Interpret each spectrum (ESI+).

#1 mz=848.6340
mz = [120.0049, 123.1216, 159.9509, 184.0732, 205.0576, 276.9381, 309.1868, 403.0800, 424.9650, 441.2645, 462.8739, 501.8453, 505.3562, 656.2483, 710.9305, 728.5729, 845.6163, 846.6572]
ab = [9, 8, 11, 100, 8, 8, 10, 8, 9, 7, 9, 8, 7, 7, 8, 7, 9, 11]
A weak lead: PS 40:0, C46H90NO10P, [M+H]+. RT 8.0 min.
Annotated peaks: 309.1868 C21H25O2+; 441.2645 C27H37O5+; 728.5729 C45H79NO4P+

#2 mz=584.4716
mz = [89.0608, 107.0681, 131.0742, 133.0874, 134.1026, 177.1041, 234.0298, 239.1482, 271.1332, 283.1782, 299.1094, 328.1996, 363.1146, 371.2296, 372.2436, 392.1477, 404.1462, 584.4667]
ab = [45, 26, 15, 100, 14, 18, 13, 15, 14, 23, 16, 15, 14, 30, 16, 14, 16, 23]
Tentative composition C30H66NO9+. A better scan would help confirm this. RT 8.2 min.

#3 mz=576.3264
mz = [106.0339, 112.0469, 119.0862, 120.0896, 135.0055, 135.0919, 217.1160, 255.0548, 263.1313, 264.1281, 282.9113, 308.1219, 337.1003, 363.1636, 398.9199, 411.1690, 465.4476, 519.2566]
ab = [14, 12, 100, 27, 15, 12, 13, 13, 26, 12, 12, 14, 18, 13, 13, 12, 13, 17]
Small ions: 119.0862 C9H11+. RT 8.5 min.

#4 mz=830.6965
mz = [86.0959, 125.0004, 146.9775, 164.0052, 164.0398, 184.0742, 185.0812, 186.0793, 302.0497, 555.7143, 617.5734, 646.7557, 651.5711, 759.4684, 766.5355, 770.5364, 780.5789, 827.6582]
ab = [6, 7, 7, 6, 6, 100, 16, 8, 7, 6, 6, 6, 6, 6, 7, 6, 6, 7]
Probably PC O-40:1, C48H96NO7P, as [M+H]+. RT 9.3 min.
Annotated peaks: 86.0959 C5H12N+; 125.0004 C2H6O4P+; 185.0812 C9H13O4+

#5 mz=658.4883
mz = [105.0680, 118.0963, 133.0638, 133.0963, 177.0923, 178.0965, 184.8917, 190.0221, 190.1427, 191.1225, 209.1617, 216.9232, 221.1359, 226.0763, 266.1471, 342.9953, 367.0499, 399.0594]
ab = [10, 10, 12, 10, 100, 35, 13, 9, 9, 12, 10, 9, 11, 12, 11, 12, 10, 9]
Small ions: 133.0963 C5H13N2O2+, 118.0963 C4H12N3O+. RT 9.7 min.

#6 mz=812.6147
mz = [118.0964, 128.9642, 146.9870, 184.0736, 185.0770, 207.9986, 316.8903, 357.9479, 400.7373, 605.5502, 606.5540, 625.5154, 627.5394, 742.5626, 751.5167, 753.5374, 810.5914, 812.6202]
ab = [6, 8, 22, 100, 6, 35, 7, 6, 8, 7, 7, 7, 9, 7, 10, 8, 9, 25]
Ion C46H87NO8P+, likely [M+H]+ of C46H86NO8P; structure open. RT 10.1 min.
Annotated peaks: 605.5502 C39H73O4+; 606.5540 C35H77NO4P+; 625.5154 C34H74O7P+; 753.5374 C43H78O8P+ (C3H9N lost); 812.6202 precursor

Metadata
Species: Homo sapiens
Acquired on: maXis
Method: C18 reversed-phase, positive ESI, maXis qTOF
Material: mouth rinse
Data set: Cross Sectional CF Sputum Samples
Keywords: cystic fibrosis, sputum
MassIVE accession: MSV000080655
